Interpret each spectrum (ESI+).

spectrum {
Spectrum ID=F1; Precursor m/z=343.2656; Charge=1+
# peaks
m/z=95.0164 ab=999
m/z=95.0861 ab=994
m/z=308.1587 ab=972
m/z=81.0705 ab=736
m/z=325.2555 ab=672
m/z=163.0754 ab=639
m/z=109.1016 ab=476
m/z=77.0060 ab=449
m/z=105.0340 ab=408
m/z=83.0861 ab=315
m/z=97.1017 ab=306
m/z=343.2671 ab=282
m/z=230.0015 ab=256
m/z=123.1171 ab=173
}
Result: C20H39O2S+; most likely C20H38O2S as [M+H]+. No structure assigned. It comes off at 484 s.
Assigned peaks: 343.2671 precursor; 325.2555 C20H37OS+ (loss of H2O); 123.1171 C9H15+; 109.1016 C8H13+; 97.1017 C7H13+; 95.0861 C7H11+; 95.0164 C2H7O2S+; 83.0861 C6H11+; 81.0705 C6H9+; 77.0060 C2H5OS+

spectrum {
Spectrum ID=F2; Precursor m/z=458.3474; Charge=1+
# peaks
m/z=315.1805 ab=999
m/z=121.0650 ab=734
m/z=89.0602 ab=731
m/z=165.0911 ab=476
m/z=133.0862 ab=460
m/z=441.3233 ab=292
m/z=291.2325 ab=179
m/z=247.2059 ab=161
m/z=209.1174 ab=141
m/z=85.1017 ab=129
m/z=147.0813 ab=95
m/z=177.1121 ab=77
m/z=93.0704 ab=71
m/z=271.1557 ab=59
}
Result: [M+NH4]+ of C25H44O6; a weak lead is CCCCCCCCCc1ccc(OCCOCCOCCOCCOCCO)cc1 or something close to it. It comes off at 487 s.
Possible structures for C25H44O6 [M+NH4]+ (probability): CCCCCCC(C)(C)c1ccc(OCCOCCOCCOCCOCCO)cc1: 0.28; CCCCCCCCCc1ccc(OCCOCCOCCOCCOCCO)cc1: 0.14; something else: 0.58
Assigned peaks: 441.3233 C25H45O6+ (loss of NH3); 315.1805 C16H27O6+; 271.1557 C14H23O5+; 247.2059 C17H27O+; 209.1174 C12H17O3+; 165.0911 C10H13O2+; 147.0813 C10H11O+; 121.0650 C8H9O+; 93.0704 C7H9+; 85.1017 C6H13+

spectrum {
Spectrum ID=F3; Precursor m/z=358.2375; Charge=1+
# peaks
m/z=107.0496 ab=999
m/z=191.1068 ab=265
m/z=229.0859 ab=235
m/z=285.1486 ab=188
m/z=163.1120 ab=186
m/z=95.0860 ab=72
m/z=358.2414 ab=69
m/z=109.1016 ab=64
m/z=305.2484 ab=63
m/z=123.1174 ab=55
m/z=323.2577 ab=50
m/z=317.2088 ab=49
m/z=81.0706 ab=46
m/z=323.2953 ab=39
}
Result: Candidate ion formulas, none certain: C22H32NO3+, score 0.76. Top candidate: [M+H]+ of C22H31NO3. Assuming C22H32NO3+: fragments: 285.1486 C18H21O3+, 229.0859 C14H13O3+, 191.1068 C12H15O2+, 163.1120 C11H15O+, 123.1174 C9H15+, 109.1016 C8H13+, 107.0496 C7H7O+, 95.0860 C7H11+, 81.0706 C6H9+. It comes off at 481 s.

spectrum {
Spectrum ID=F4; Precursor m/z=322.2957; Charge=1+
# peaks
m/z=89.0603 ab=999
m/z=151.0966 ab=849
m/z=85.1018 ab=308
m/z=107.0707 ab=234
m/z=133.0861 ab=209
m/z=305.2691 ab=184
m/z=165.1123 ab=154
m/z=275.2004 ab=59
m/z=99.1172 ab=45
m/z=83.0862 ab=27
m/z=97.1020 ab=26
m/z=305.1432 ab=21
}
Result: [M+NH4]+ of C17H36O4; a weak lead is 2-[2-(2-undecoxyethoxy)ethoxy]ethanol, CCCCCCCCCCCOCCOCCOCCO or something close to it. It comes off at 483 s.
Possible structures for C17H36O4 [M+NH4]+ (probability): 2-[2-(2-undecoxyethoxy)ethoxy]ethanol, CCCCCCCCCCCOCCOCCOCCO: 0.69; 2-[2-[2-(9-methyldecoxy)ethoxy]ethoxy]ethanol, CC(C)CCCCCCCCOCCOCCOCCO: 0.07; something else: 0.24
Assigned peaks: 305.2691 C17H37O4+ (loss of NH3); 165.1123 C7H17O4+; 151.0966 C6H15O4+; 107.0707 C4H11O3+; 99.1172 C7H15+; 85.1018 C6H13+

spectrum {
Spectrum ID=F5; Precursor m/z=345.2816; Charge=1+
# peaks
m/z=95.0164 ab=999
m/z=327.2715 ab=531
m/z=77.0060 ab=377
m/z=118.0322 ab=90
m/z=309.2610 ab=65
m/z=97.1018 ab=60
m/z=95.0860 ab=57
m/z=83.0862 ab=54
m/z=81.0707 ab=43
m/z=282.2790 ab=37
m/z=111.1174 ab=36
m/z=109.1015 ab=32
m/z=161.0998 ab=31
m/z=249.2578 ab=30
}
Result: Candidate ion formulas, none certain: C20H41O2S+, score 0.88. Top candidate: [M+H]+ of C20H40O2S. Assuming C20H41O2S+: fragments: 327.2715 C20H39OS+, 309.2610 C20H37S+, 97.1018 C7H13+, 95.0860 C7H11+, 95.0164 C2H7O2S+, 83.0862 C6H11+, 81.0707 C6H9+, 77.0060 C2H5OS+. Neutral losses: H2O to 327.2715. It comes off at 490 s.

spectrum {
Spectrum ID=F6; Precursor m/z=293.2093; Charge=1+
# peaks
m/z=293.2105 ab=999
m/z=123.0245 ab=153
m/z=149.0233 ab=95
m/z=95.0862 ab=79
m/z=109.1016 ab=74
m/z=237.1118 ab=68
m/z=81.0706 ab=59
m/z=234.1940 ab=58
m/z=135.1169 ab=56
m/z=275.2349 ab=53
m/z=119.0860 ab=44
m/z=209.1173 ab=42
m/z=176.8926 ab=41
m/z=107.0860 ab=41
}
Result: Ion formula C16H30NaO3+; adduct and structure open. This ion alone may not settle the call. It comes off at 479 s.

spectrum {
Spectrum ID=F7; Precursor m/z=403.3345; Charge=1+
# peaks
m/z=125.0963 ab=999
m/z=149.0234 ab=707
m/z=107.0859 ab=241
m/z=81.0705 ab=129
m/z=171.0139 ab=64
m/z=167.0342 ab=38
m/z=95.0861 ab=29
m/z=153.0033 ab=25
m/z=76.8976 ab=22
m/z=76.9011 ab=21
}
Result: Candidate ion formulas, none certain: C23H48O3P+, score 0.09. Low-mass fragments fit 107.0859 C8H11+, 81.0705 C6H9+. It comes off at 485 s.

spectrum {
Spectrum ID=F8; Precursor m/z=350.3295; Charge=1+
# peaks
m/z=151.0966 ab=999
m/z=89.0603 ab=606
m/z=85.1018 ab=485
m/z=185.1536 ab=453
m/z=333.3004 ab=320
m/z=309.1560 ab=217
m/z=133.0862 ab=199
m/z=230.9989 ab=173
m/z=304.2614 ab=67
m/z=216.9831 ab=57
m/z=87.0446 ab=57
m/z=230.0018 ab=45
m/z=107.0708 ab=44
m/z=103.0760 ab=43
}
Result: Low-mass fragments fit 89.0603 C4H9O2+, 87.0446 C4H7O2+, 85.1018 C6H13+. Often a marker: 89.0603 (polyethylene glycol unit); isomers are possible. It comes off at 493 s.

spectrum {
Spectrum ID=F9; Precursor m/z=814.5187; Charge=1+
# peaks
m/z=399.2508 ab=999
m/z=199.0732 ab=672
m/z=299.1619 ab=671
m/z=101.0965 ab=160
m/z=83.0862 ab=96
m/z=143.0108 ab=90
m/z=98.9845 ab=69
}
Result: [2M+NH4]+ of C18H39O7P, probably Tri(butoxyethyl)phosphate, CCCCOCCOP(=O)(OCCOCCCC)OCCOCCCC. This ion alone may not settle the call. It comes off at 475 s.
Assigned peaks: 399.2508 C18H40O7P+; 299.1619 C12H28O6P+ (piece *OP(=O)(OCCOCCCC)OCCOCCCC); 199.0732 C6H16O5P+; 143.0108 C2H8O5P+; 101.0965 C6H13O+ (piece *CCOCCCC); 98.9845 H4O4P+; 83.0862 C6H11+

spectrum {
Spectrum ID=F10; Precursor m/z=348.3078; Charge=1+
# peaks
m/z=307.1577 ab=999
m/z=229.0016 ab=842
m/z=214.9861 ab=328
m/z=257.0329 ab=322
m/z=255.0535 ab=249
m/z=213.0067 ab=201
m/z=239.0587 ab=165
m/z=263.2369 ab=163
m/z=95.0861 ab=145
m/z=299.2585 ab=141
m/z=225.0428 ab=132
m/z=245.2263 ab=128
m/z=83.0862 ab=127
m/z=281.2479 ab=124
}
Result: Low-mass fragments fit 95.0861 C7H11+, 83.0862 C6H11+. It comes off at 488 s.

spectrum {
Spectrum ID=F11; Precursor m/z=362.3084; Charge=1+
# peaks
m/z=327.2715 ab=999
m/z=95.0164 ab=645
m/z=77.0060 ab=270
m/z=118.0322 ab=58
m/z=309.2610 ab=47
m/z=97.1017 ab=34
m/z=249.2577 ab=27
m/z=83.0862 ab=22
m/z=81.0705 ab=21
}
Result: Candidate ion formulas, none certain: C20H44NO2S+, score 0.12. Neutral losses: H2O + NH3 to 327.2715. It comes off at 483 s.

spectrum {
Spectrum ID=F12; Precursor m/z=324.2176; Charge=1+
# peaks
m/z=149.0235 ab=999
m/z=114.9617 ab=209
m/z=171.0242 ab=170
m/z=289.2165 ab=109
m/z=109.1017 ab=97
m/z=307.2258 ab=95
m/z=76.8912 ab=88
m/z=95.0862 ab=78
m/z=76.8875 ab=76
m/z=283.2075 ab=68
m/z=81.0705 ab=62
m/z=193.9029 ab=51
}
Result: Tentative composition C18H30NO4+. It comes off at 480 s.
Assigned peaks: 149.0235 C8H5O3+; 109.1017 C8H13+; 95.0862 C7H11+; 81.0705 C6H9+

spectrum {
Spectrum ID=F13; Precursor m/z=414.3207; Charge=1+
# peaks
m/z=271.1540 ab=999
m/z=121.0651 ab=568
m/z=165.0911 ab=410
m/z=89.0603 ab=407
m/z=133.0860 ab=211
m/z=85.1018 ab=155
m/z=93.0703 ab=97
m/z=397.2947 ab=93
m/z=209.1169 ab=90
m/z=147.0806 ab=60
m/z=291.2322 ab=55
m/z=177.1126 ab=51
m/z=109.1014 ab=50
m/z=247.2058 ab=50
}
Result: C23H44NO5+; most likely C23H40O5 as [M+NH4]+. No structure assigned. It comes off at 486 s.
Possible structures for C23H40O5 [M+NH4]+ (probability): CCCCCCC(C)(C)c1ccc(OCCOCCOCCOCCO)cc1: 0.30; something else: 0.70
Assigned peaks: 397.2947 C23H41O5+ (loss of NH3); 271.1540 C14H23O5+; 209.1169 C12H17O3+; 165.0911 C10H13O2+; 147.0806 C10H11O+; 121.0651 C8H9O+; 109.1014 C8H13+; 93.0703 C7H9+; 85.1018 C6H13+

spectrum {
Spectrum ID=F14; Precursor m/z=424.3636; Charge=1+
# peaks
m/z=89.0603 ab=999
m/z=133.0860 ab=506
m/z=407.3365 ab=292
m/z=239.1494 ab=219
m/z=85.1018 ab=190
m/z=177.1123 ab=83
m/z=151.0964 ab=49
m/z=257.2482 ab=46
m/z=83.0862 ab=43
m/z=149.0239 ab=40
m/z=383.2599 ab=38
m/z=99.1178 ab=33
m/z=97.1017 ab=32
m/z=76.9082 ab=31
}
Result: [M+NH4]+ of C22H46O6; probably Laureth-5, CCCCCCCCCCCCOCCOCCOCCOCCOCCO or a near isomer. It comes off at 495 s.
Possible structures for C22H46O6 [M+NH4]+ (probability): Laureth-5, CCCCCCCCCCCCOCCOCCOCCOCCOCCO: 0.81; something else: 0.19
Assigned peaks: 407.3365 C22H47O6+ (loss of NH3); 239.1494 C10H23O6+; 151.0964 C6H15O4+; 85.1018 C6H13+; 83.0862 C6H11+

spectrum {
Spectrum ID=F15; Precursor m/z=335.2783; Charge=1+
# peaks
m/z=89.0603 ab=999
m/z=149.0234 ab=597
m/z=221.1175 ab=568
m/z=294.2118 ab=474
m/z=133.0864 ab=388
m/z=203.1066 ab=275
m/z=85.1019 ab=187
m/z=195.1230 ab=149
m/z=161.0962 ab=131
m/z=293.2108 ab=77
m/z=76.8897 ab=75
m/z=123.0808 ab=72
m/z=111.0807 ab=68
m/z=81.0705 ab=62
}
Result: Tentative composition C18H39O5+. This ion alone may not settle the call. It comes off at 475 s.

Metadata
Instrument: Q Exactive
Study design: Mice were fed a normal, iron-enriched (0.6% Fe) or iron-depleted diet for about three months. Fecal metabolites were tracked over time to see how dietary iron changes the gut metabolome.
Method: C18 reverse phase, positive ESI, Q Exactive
Run type: blank
Data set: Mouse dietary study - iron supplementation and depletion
